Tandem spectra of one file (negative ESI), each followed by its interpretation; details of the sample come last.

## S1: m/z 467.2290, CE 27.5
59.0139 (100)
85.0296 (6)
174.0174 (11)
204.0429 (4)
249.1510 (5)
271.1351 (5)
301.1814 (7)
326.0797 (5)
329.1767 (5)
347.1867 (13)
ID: Tentative composition C24H35O9-. Estimated probability 0.81.
Peak assignments: 347.1867 = C20H27O5-; 329.1767 = C20H25O4-; 301.1814 = C19H25O3-; 271.1351 = C17H19O3-; 249.1510 = C15H21O3-; 174.0174 = C6H6O6-•; 85.0296 = C4H5O2-; 59.0139 = C2H3O2-

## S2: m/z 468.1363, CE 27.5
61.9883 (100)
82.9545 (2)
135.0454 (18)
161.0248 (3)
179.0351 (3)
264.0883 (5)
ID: Ranked ion formulas (unconfirmed): C21H27ClN3O5S- (100% of fragment height). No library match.

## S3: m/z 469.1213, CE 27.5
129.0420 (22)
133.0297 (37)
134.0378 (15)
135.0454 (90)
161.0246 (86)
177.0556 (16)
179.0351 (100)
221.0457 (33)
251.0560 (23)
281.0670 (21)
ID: Ranked ion formulas (unconfirmed): C18H21N4O11- (100% of fragment height). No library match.

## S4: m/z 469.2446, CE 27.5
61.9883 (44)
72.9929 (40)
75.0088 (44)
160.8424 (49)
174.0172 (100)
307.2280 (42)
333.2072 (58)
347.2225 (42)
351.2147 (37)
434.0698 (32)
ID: Tentative composition C24H37O9-. Estimated probability 0.81.
Peak assignments: 347.2225 = C21H31O4-; 333.2072 = C20H29O4-; 307.2280 = C19H31O3-; 174.0172 = C6H6O6-•; 75.0088 = C2H3O3-; 72.9929 = C2HO3-

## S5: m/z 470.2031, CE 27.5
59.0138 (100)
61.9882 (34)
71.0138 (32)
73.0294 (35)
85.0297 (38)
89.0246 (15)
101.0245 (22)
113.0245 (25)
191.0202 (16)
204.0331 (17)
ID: Tentative composition C22H32NO10-. Estimated probability 0.80.
Peak assignments: 191.0202 = C6H7O7-; 113.0245 = C5H5O3-; 101.0245 = C4H5O3-; 89.0246 = C3H5O3-; 85.0297 = C4H5O2-; 73.0294 = C3H5O2-; 71.0138 = C3H3O2-; 59.0138 = C2H3O2-

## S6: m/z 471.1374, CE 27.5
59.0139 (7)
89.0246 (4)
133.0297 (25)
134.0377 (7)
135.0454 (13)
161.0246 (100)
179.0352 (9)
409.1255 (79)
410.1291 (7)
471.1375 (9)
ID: Fragments with one fitting formula: 59.0139 C2H3O2-. Ranked ion formulas (unconfirmed): C18H23N4O11- (97% of fragment height). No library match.

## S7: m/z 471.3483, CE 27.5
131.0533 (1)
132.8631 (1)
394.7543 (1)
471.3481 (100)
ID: Tentative composition C30H47O4-.

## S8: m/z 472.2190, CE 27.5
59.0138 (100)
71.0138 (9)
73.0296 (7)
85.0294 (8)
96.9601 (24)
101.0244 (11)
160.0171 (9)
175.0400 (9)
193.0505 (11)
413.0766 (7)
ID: Tentative composition C22H34NO10-. Estimated probability 0.63.
Possible structures for C22H35NO10 [M-H]- (probability): CCCCCCCC(=O)NC1C(OC(C)=O)OC(COC(C)=O)C(OC(C)=O)C1OC(C)=O, p=27%; not listed, p=73%
Peak assignments: 193.0505 = C10H9O4-; 175.0400 = C10H7O3-; 101.0244 = C4H5O3-; 85.0294 = C4H5O2-; 73.0296 = C3H5O2-; 71.0138 = C3H3O2-; 59.0138 = C2H3O2-

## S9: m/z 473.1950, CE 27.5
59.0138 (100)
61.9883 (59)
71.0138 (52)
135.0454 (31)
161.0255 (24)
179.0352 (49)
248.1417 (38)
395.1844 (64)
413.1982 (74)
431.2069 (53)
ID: Fragments with one fitting formula: 71.0138 C3H3O2-, 59.0138 C2H3O2-. No confident formula. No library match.

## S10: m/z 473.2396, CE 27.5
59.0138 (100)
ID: Tentative composition C23H37O10-. Estimated probability 0.61.
Peak assignments: 59.0138 = C2H3O2-

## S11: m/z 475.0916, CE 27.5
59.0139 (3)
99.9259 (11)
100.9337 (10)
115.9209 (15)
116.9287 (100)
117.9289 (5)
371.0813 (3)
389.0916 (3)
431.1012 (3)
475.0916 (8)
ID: Reads as inorganic or metal-containing ion. Estimated probability 0.80.

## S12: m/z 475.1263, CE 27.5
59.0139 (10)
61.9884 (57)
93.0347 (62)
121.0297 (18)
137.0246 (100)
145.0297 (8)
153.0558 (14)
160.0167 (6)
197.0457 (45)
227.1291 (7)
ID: Fragments with one fitting formula: 153.0558 C8H9O3-, 93.0347 C6H5O-, 59.0139 C2H3O2-. Commonly read as 93.0347 (phenolate), though other structures fit. Ranked ion formulas (unconfirmed): C24H19N4O7- (97% of fragment height). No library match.

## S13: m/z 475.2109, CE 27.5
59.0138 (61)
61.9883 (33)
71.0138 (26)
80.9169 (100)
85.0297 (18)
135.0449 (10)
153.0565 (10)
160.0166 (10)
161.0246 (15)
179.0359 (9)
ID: Fragments with one fitting formula: 153.0565 C8H9O3-, 85.0297 C4H5O2-, 71.0138 C3H3O2-, 59.0138 C2H3O2-. No confident formula. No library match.

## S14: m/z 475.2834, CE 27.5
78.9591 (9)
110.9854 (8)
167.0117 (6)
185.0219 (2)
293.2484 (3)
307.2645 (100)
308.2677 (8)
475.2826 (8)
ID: C24H44O7P-; most likely C24H45O7P as [M-H]-. No structure assigned. Estimated probability 0.82.
Possible structures for C24H45O7P [M-H]- (probability): CCCCCC=CCC=CCCCCCCCCCC(=O)OCC(O)COP(=O)(O)OC (in silico), p=13%; not listed, p=87%
Peak assignments: 475.2826 = precursor; 307.2645 = C20H35O2-; 167.0117 = C4H8O5P-; 110.9854 = CH4O4P-; 78.9591 = O3P-

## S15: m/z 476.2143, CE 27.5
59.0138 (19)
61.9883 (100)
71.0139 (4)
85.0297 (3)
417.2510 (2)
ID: Fragments with one fitting formula: 59.0138 C2H3O2-. Ranked ion formulas (unconfirmed): C21H34NO11- (84% of fragment height); C22H38NO6S2- (88% of fragment height). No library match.

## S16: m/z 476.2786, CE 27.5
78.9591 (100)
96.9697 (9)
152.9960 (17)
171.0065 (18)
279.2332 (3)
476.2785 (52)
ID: [M-H]- of C23H44NO7P; probably GP-NAE 18:2, CCCCCC=CCC=CCCCCCCCC(=O)NCCOP(=O)(O)OCC(O)CO or a near isomer. Likely class: Glycerophospholipids. Estimated probability 0.78.
Possible structures for C23H44NO7P [M-H]- (probability): GP-NAE 18:2, CCCCCC=CCC=CCCCCCCCC(=O)NCCOP(=O)(O)OCC(O)CO, p=78%; not listed, p=22%
Peak assignments: 476.2785 = precursor; 171.0065 = C3H8O6P-; 152.9960 = C3H6O5P-; 96.9697 = H2O4P-; 78.9591 = O3P-

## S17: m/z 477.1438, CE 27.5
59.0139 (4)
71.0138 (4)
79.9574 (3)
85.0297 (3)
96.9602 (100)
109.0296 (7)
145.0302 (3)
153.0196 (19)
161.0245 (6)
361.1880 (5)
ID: Tentative composition C20H29O11S-. Estimated probability 0.64.
Peak assignments: 361.1880 = C17H29O8-; 161.0245 = C9H5O3-; 153.0196 = C7H5O4-; 109.0296 = C6H5O2-; 96.9602 = HO4S-

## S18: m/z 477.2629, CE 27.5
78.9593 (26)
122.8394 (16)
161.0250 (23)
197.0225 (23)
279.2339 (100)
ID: Tentative composition C24H42ClO7-. Estimated probability 0.56.
Peak assignments: 279.2339 = C18H31O2-; 197.0225 = C6H10ClO5-; 161.0250 = C9H5O3-; 78.9593 = CClO2-

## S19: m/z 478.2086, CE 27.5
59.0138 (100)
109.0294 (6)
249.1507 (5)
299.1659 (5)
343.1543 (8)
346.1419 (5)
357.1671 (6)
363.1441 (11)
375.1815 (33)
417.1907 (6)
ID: Tentative composition C24H32NO9-. Estimated probability 0.81.
Peak assignments: 375.1815 = C21H27O6-; 299.1659 = C19H23O3-; 249.1507 = C15H21O3-; 109.0294 = C6H5O2-; 59.0138 = C2H3O2-

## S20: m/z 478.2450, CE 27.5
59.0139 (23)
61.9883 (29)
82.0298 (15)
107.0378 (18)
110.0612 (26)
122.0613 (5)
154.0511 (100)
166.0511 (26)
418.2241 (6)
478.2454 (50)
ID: Tentative composition C25H36NO8-. Estimated probability 0.69.
Peak assignments: 478.2454 = precursor; 418.2241 = C23H32NO6- loss of C2H4O2; 166.0511 = C8H8NO3-; 154.0511 = C7H8NO3-; 122.0613 = C7H8NO-; 110.0612 = C6H8NO-; 107.0378 = C6H5NO-•; 82.0298 = C4H4NO-; 59.0139 = C2H3O2-

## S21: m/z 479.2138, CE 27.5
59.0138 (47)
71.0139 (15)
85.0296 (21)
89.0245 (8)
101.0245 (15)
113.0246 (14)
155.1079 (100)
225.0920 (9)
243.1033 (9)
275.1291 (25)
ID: Tentative composition C21H35O12-. Estimated probability 0.84.
Peak assignments: 243.1033 = C15H15O3-; 225.0920 = C15H13O2-; 155.1079 = C9H15O2-; 113.0246 = C5H5O3-; 101.0245 = C4H5O3-; 89.0245 = C3H5O3-; 85.0296 = C4H5O2-; 71.0139 = C3H3O2-; 59.0138 = C2H3O2-

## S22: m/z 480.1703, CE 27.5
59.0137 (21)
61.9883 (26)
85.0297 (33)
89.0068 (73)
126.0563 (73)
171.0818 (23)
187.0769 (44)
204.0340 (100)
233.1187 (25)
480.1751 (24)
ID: Fragments with one fitting formula: 126.0563 C6H8NO2-, 85.0297 C4H5O2-, 59.0137 C2H3O2-. Ranked ion formulas (unconfirmed): C23H30NO8S- (89% of fragment height). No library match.

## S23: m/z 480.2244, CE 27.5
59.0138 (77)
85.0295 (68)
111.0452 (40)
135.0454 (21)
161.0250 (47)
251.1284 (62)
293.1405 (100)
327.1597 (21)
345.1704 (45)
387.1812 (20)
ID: Tentative composition C24H34NO9-. Estimated probability 0.58.
Peak assignments: 387.1812 = C22H27O6- loss of C2H7NO3; 345.1704 = C20H25O5-; 327.1597 = C20H23O4-; 293.1405 = C16H21O5-; 251.1284 = C14H19O4-; 161.0250 = C9H5O3-; 135.0454 = C8H7O2-; 111.0452 = C6H7O2-; 85.0295 = C4H5O2-; 59.0138 = C2H3O2-

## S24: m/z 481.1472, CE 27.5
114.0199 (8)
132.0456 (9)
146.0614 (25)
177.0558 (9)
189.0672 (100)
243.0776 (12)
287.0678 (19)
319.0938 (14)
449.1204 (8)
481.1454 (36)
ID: Neutral losses: C6H10O5 to 319.0938. Fragments with one fitting formula: 114.0199 C4H4NO3-. Ranked ion formulas (unconfirmed): C22H29N2O6S2- (97% of fragment height); C21H25N2O11- (97% of fragment height). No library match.

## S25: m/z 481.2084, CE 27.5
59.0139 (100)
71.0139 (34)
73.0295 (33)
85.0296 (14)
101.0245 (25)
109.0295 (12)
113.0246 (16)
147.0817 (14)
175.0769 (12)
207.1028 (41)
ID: C24H33O10-; most likely C24H34O10 as [M-H]-. No structure assigned. Estimated probability 0.89.
Peak assignments: 207.1028 = C12H15O3-; 175.0769 = C11H11O2-; 147.0817 = C10H11O-; 113.0246 = C5H5O3-; 109.0295 = C6H5O2-; 101.0245 = C4H5O3-; 85.0296 = C4H5O2-; 73.0295 = C3H5O2-; 71.0139 = C3H3O2-; 59.0139 = C2H3O2-

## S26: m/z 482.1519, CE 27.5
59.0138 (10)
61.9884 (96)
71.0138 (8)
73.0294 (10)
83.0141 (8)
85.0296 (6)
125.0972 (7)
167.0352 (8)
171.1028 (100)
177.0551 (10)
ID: Fragments with one fitting formula: 171.1028 C9H15O3-, 125.0972 C8H13O-, 85.0296 C4H5O2-, 83.0141 C4H3O2-, 73.0294 C3H5O2-, 71.0138 C3H3O2-, 59.0138 C2H3O2-. No confident formula. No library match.

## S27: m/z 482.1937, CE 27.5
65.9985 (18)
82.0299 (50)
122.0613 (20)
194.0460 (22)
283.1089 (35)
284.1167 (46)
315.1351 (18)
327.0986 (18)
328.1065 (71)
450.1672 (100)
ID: Tentative composition C25H28N3O7-. Estimated probability 0.51.
Peak assignments: 450.1672 = C24H24N3O6- loss of CH4O; 328.1065 = C17H16N2O5-•; 327.0986 = C17H15N2O5-; 315.1351 = C17H19N2O4-; 284.1167 = C16H16N2O3-•; 283.1089 = C16H15N2O3-; 194.0460 = C9H8NO4-; 122.0613 = C7H8NO-; 82.0299 = C4H4NO-; 65.9985 = C3NO-

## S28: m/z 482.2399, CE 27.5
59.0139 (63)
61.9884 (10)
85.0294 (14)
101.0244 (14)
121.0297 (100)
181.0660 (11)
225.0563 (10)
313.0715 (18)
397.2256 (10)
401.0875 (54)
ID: Tentative composition C24H36NO9-. Estimated probability 0.81.
Peak assignments: 225.0563 = C14H9O3-; 181.0660 = C13H9O-; 121.0297 = C7H5O2-; 101.0244 = C4H5O3-; 85.0294 = C4H5O2-; 59.0139 = C2H3O2-

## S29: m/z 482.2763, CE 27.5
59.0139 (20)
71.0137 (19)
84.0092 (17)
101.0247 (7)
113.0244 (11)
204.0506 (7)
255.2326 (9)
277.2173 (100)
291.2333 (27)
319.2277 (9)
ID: Fragments with one fitting formula: 113.0244 C5H5O3-, 101.0247 C4H5O3-, 84.0092 C3H2NO2-, 71.0137 C3H3O2-, 59.0139 C2H3O2-. No confident formula. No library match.

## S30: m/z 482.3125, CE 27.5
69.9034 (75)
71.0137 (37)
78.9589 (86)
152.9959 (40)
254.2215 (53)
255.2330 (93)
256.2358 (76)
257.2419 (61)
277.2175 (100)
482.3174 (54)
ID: Fragments with one fitting formula: 71.0137 C3H3O2-. No confident formula. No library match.

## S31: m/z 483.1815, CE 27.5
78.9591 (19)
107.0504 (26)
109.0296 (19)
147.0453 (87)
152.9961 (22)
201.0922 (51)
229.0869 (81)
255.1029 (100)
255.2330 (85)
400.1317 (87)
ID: Tentative composition C30H27O6-. Estimated probability 0.82.
Peak assignments: 400.1317 = C25H20O5-•; 255.1029 = C16H15O3-; 229.0869 = C14H13O3-; 201.0922 = C13H13O2-; 147.0453 = C9H7O2-; 109.0296 = C6H5O2-; 107.0504 = C7H7O-

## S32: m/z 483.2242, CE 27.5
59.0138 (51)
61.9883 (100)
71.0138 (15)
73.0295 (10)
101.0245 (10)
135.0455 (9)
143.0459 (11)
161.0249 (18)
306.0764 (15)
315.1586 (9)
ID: Fragments with one fitting formula: 101.0245 C4H5O3-, 73.0295 C3H5O2-, 71.0138 C3H3O2-, 59.0138 C2H3O2-. No confident formula. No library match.

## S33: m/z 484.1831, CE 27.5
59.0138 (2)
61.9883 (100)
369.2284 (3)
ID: Ranked ion formulas (unconfirmed): C23H34NO6S2- (93% of fragment height). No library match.

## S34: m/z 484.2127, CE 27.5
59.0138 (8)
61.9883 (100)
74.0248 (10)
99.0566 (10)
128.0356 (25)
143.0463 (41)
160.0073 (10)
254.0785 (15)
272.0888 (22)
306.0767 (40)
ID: Tentative composition C22H34N3O7S-. Likely class: Carboxylic acids and derivatives. Estimated probability 0.77.
Peak assignments: 306.0767 = C10H16N3O6S-; 272.0888 = C10H14N3O6-; 254.0785 = C10H12N3O5-; 160.0073 = C5H6NO3S-; 143.0463 = C5H7N2O3-; 128.0356 = C5H6NO3-; 99.0566 = C4H7N2O-; 74.0248 = C2H4NO2-; 59.0138 = C2H3O2-

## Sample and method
Species named by the depositors: Leonurus japonicus
Mass spectrometer: Q Exactive
Data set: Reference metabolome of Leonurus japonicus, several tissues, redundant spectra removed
